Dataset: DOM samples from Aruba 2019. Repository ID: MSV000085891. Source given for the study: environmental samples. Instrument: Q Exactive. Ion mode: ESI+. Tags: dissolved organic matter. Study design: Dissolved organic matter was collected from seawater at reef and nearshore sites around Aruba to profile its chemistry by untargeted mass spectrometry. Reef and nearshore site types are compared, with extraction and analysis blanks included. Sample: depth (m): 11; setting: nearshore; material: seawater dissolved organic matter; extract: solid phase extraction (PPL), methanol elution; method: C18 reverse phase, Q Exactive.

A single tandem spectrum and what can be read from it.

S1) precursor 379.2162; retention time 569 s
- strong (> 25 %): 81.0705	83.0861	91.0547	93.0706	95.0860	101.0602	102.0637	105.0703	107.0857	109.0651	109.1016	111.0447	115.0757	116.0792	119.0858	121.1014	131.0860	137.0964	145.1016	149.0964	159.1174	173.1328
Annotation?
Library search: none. Formula: undetermined. Fragments with one fitting formula: 145.1016 C11H13+, 119.0858 C9H11+, 115.0757 C6H11O2+, 109.1016 C8H13+, 107.0857 C8H11+, 105.0703 C8H9+, 101.0602 C5H9O2+, 95.0860 C7H11+.
